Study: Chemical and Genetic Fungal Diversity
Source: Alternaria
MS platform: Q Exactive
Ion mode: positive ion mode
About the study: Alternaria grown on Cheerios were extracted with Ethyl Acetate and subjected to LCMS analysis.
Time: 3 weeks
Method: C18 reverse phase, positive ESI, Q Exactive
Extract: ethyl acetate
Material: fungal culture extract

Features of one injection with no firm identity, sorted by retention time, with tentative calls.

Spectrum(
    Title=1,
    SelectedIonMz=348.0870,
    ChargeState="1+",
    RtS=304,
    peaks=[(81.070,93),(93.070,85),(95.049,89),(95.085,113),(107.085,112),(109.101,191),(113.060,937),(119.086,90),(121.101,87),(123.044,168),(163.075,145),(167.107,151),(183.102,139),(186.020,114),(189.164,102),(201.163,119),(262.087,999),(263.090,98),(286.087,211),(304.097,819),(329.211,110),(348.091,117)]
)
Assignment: Tentative composition C20H14NO5+. Another ion of the same compound would help confirm this.

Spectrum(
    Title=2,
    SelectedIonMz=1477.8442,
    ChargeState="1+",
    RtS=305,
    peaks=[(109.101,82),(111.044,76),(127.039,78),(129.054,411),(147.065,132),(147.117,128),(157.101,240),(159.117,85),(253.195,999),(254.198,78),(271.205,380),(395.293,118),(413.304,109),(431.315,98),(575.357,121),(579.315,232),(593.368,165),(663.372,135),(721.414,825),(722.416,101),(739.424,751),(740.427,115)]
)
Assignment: Tentative composition C78H125O26+. Estimated probability 0.56.
Fragment ions: 109.101: C8H13+; 111.044: C6H7O2+; 127.039: C6H7O3+; 129.054: C6H9O3+; 147.065: C6H11O4+; 147.117: C11H15+; 157.101: C12H13+; 159.117: C12H15+; 253.195: C19H25+; 271.205: C19H27O+; 395.293: C27H39O2+; 413.304: C27H41O3+; 431.315: C27H43O4+

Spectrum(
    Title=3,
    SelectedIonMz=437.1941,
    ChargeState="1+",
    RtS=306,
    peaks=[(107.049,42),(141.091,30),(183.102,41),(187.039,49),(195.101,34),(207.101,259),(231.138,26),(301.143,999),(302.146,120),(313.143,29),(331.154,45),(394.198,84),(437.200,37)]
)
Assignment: Likely formula C26H28O6 ([M+H]+, ion C26H29O6+). Estimated probability 0.85.
Fragment ions: 107.049: C7H7O+; 183.102: C10H15O3+; 187.039: C11H7O3+; 207.101: C12H15O3+; 301.143: C18H21O4+; 331.154: C19H23O5+; 437.200: C26H29O6+ precursor

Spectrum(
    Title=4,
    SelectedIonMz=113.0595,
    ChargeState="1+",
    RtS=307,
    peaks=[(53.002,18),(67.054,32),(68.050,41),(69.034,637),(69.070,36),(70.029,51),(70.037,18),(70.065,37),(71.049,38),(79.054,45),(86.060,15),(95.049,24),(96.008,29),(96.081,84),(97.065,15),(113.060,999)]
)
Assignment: [M+H-H2O]+ of C6H10O3; best candidate, uncertain: (Hydroxyethyl)methacrylate, C=C(C)C(=O)OCCO. Estimated probability 0.67.
Ranked candidates for C6H10O3 [M+H-H2O]+: (Hydroxyethyl)methacrylate, C=C(C)C(=O)OCCO, p=67%; not listed, p=33%
Fragment ions: 67.054: C5H7+; 69.034: C4H5O+; 69.070: C5H9+; 71.049: C4H7O+; 113.060: C6H9O2+ precursor

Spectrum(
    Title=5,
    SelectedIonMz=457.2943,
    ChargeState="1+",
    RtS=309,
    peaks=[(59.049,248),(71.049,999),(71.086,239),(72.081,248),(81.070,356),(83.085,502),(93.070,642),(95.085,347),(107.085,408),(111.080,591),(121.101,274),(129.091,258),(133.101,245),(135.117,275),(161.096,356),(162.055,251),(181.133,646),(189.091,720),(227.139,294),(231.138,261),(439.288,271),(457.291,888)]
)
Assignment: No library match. No confident formula. Fragments with one fitting formula: 135.117 C10H15+, 133.101 C10H13+, 129.091 C7H13O2+, 121.101 C9H13+, 111.080 C7H11O+, 107.085 C8H11+, 95.085 C7H11+, 93.070 C7H9+, 83.085 C6H11+, 81.070 C6H9+, 72.081 C4H10N+, 71.086 C5H11+, 71.049 C4H7O+, 59.049 C3H7O+.

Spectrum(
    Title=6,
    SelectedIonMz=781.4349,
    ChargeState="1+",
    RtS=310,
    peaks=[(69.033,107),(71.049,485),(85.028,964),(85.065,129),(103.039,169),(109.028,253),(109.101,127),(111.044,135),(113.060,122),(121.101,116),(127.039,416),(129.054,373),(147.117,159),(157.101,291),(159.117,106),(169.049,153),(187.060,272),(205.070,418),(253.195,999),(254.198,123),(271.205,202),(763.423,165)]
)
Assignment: Likely formula C41H64O14 ([M+H]+, ion C41H65O14+). Class: Steroids and steroid derivatives. Estimated probability 0.81.
Fragment ions: 69.033: C4H5O+; 71.049: C4H7O+; 85.028: C4H5O2+; 85.065: C5H9O+; 103.039: C4H7O3+; 109.028: C6H5O2+; 109.101: C8H13+; 111.044: C6H7O2+; 113.060: C6H9O2+; 121.101: C9H13+; 127.039: C6H7O3+; 129.054: C6H9O3+; 147.117: C11H15+; 157.101: C12H13+; 159.117: C12H15+; 169.049: C8H9O4+; 187.060: C8H11O5+; 205.070: C8H13O6+; 253.195: C19H25+; 271.205: C19H27O+; 763.423: C41H63O13+

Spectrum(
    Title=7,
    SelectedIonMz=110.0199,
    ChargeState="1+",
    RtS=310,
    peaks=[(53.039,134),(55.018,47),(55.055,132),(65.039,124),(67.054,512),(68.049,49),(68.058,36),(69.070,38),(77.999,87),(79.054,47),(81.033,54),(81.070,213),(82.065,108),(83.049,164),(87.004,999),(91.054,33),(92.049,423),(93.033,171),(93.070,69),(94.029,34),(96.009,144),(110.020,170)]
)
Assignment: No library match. No confident formula. Fragments with one fitting formula: 65.039 C5H5+.

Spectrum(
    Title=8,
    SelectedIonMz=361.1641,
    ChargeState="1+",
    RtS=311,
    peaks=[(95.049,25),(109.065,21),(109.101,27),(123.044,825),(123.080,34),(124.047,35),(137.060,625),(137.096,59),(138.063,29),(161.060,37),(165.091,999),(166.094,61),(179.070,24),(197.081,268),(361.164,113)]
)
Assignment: Likely formula C20H24O6 ([M+H]+, ion C20H25O6+). Estimated probability 0.90.
Ranked candidates for C20H24O6 [M+H]+: CCCc1c(OCCCCc2cccc(O)c2O)ccc(C(=O)O)c1O, p=14%; not listed, p=86%
Fragment ions: 123.044: C7H7O2+; 137.060: C8H9O2+; 137.096: C9H13O+; 165.091: C10H13O2+; 197.081: C10H13O4+; 361.164: C20H25O6+ precursor

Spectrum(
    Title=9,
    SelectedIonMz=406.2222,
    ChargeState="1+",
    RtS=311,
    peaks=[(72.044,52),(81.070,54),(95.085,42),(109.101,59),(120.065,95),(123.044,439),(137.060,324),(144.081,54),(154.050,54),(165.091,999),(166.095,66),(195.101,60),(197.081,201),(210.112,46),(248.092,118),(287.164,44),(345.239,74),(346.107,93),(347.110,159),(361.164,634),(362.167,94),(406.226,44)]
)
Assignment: Likely formula C22H28O6 ([M+NH4]+, ion C22H32NO6+). Estimated probability 0.86.
Fragment ions: 81.070: C6H9+; 95.085: C7H11+; 109.101: C8H13+; 123.044: C7H7O2+; 137.060: C8H9O2+; 154.050: C7H8NO3+; 165.091: C10H13O2+; 195.101: C11H15O3+; 197.081: C10H13O4+; 210.112: C11H16NO3+; 248.092: C13H14NO4+; 287.164: C18H23O3+; 361.164: C20H25O6+; 406.226: C22H32NO6+ precursor

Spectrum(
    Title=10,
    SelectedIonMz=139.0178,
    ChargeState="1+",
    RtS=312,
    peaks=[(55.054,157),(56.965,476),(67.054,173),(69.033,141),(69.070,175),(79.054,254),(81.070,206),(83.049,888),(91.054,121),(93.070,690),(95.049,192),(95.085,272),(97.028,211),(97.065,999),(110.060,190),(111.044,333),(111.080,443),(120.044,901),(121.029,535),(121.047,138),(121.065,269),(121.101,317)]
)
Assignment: Probably not a sample metabolite as such: calcium adduct ion, CaC4H7N2O+. A better scan would help confirm this. Estimated probability 0.77.

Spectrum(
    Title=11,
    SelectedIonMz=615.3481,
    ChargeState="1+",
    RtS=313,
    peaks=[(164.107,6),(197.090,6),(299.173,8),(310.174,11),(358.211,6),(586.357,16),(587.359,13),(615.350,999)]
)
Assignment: The ion is C33H52NaO9+. Another ion of the same compound would help confirm this.

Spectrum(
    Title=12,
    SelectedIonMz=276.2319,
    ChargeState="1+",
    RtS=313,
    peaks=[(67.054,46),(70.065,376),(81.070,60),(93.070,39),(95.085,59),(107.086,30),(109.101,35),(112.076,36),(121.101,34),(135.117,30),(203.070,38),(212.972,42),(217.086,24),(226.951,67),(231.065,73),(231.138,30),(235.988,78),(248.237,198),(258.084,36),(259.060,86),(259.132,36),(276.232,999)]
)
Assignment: Tentative composition C18H30NO+. Estimated probability 0.78.
Fragment ions: 67.054: C5H7+; 70.065: C4H8N+; 81.070: C6H9+; 93.070: C7H9+; 95.085: C7H11+; 107.086: C8H11+; 109.101: C8H13+; 112.076: C6H10NO+; 121.101: C9H13+; 135.117: C10H15+; 248.237: C17H30N+; 276.232: C18H30NO+ precursor

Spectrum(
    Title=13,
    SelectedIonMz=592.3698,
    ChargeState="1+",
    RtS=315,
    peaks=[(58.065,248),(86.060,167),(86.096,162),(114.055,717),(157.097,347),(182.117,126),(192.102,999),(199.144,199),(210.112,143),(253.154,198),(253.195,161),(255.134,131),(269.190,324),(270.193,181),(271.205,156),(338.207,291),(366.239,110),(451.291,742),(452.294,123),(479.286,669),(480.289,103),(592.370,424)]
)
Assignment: Likely Destruxin A4, C=CCC1OC(=O)CCNC(=O)C(C)N(C)C(=O)C(C(C)CC)N(C)C(=O)C(C(C)CC)NC(=O)C2CCCN2C1=O or a close isomer (C30H49N5O7, [M+H]+). Class: Peptidomimetics. Estimated probability 0.83.
Fragment ions: 58.065: C3H8N+; 86.060: C4H8NO+; 86.096: C5H12N+; 114.055: C5H8NO2+; 157.097: C7H13N2O2+; 182.117: C10H16NO2+; 192.102: C11H14NO2+; 199.144: C10H19N2O2+; 210.112: C11H16NO3+; 253.154: C13H21N2O3+; 253.195: C19H25+; 255.134: C12H19N2O4+; 269.190: C19H25O+; 270.193: C12H24N5O2+; 271.205: C19H27O+; 338.207: C17H28N3O4+; 366.239: C19H32N3O4+; 451.291: C23H39N4O5+; 479.286: C24H39N4O6+; 592.370: C30H50N5O7+ precursor

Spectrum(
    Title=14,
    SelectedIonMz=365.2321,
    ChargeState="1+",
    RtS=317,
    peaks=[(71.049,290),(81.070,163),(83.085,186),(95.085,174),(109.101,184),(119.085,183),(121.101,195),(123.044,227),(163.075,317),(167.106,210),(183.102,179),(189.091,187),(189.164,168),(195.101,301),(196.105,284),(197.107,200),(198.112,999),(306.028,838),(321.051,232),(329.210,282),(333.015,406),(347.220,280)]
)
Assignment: Tentative composition C21H33O5+. Estimated probability 0.86.
Fragment ions: 71.049: C4H7O+; 81.070: C6H9+; 83.085: C6H11+; 95.085: C7H11+; 109.101: C8H13+; 119.085: C9H11+; 121.101: C9H13+; 123.044: C7H7O2+; 163.075: C10H11O2+; 167.106: C10H15O2+; 183.102: C10H15O3+; 189.091: C12H13O2+; 189.164: C14H21+; 195.101: C11H15O3+; 329.210: C21H29O3+; 347.220: C21H31O4+

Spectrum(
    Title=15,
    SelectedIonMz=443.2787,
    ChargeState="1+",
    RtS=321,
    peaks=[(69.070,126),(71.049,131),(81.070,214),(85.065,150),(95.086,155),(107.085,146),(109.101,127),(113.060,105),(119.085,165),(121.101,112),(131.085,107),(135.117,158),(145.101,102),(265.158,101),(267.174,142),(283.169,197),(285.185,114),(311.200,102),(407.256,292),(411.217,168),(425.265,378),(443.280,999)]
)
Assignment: The ion is C27H39O5+. Estimated probability 1.00.
Fragment ions: 69.070: C5H9+; 71.049: C4H7O+; 81.070: C6H9+; 85.065: C5H9O+; 95.086: C7H11+; 107.085: C8H11+; 109.101: C8H13+; 113.060: C6H9O2+; 119.085: C9H11+; 121.101: C9H13+; 131.085: C10H11+; 135.117: C10H15+; 145.101: C11H13+; 265.158: C19H21O+; 267.174: C19H23O+; 283.169: C19H23O2+; 285.185: C19H25O2+; 311.200: C21H27O2+; 443.280: C27H39O5+ precursor

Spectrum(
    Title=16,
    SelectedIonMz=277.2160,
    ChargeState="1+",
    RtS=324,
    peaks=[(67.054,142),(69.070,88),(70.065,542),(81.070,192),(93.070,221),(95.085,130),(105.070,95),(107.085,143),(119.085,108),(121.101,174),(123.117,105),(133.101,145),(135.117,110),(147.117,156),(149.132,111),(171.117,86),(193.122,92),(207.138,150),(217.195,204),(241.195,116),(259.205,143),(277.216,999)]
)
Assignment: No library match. No confident formula. Losses from the precursor: H2O to 259.205, 2 H2O to 241.195, C2H4O2 to 217.195. Fragments with one fitting formula: 149.132 C11H17+, 147.117 C11H15+, 135.117 C10H15+, 133.101 C10H13+, 123.117 C9H15+, 121.101 C9H13+, 119.085 C9H11+, 107.085 C8H11+, 105.070 C8H9+, 95.085 C7H11+, 93.070 C7H9+, 81.070 C6H9+, 70.065 C4H8N+, 69.070 C5H9+, 67.054 C5H7+. Often a marker: 70.065 (proline immonium); isomers are possible.

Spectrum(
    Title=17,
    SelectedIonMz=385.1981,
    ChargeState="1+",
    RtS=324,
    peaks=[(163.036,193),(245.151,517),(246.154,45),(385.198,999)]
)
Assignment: Likely formula C21H30O5 ([M+Na]+, ion C21H30NaO5+). Estimated probability 0.72.
Ranked candidates for C21H30O5 [M+Na]+: Talarolutin A, CC1CC(=O)C2=C(O1)OC1(C)CCC3C(C)(C)C(O)CC(=O)C3(C)C1C2, p=6%; CC1CC(=O)C2=C(O1)OC1(C)CCC3(O)C(C)(C)CCC(=O)C3(C)C1C2, p=4%; not listed, p=90%
Fragment ions: 163.036: C7H8NaO3+; 245.151: C14H22NaO2+; 385.198: C21H30NaO5+ precursor

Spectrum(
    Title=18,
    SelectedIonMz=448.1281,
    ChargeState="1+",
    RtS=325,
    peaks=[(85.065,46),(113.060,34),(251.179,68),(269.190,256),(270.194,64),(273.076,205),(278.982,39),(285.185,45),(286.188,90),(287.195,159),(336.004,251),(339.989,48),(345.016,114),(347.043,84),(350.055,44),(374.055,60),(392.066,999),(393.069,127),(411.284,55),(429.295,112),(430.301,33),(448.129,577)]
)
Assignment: Reads as metal adduct ion. Estimated probability 0.50.

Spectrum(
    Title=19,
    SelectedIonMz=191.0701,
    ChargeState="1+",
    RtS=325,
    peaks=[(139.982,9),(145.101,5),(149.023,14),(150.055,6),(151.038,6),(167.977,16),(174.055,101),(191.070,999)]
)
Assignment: The ion is C11H11O3+. A better scan would help confirm this.

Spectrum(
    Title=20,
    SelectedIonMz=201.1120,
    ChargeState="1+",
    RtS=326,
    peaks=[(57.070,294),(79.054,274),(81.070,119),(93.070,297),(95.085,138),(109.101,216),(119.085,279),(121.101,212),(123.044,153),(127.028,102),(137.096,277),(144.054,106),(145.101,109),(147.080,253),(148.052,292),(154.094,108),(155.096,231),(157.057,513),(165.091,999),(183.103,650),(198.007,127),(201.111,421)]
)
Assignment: Likely formula C10H16O4 ([M+H]+, ion C10H17O4+). Estimated probability 0.79.
Fragment ions: 57.070: C4H9+; 79.054: C6H7+; 81.070: C6H9+; 93.070: C7H9+; 95.085: C7H11+; 109.101: C8H13+; 119.085: C9H11+; 121.101: C9H13+; 123.044: C7H7O2+; 137.096: C9H13O+; 147.080: C10H11O+; 165.091: C10H13O2+; 201.111: C10H17O4+ precursor

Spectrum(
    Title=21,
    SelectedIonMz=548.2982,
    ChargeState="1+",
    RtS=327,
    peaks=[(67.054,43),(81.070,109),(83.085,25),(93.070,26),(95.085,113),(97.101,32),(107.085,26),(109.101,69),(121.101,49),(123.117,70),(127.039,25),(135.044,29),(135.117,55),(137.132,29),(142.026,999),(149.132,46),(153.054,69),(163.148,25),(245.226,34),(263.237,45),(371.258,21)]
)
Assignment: [M+H]+ of C26H46NO9P; best candidate, uncertain: AKML D, CC1CCCC=CCCCCCCCCC(O)C(O)C2OC2C(OP(=O)(O)OCCN)CC=CC(=O)O1. Estimated probability 0.67.
Ranked candidates for C26H46NO9P [M+H]+: AKML D, CC1CCCC=CCCCCCCCCC(O)C(O)C2OC2C(OP(=O)(O)OCCN)CC=CC(=O)O1, p=67%; not listed, p=33%
Fragment ions: 67.054: C5H7+; 81.070: C6H9+; 95.085: C7H11+; 109.101: C8H13+; 121.101: C9H13+; 123.117: C9H15+; 135.117: C10H15+; 142.026: C2H9NO4P+; 149.132: C11H17+; 153.054: C8H9O3+; 263.237: C18H31O+

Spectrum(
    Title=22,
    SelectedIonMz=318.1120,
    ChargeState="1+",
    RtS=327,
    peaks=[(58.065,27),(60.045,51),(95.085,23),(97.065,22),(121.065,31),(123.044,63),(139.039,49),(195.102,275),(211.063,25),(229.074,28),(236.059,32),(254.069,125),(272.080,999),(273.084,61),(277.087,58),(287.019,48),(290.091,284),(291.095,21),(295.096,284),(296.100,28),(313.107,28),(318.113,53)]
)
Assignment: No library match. No confident formula. Fragments with one fitting formula: 123.044 C7H7O2+, 60.045 C2H6NO+.
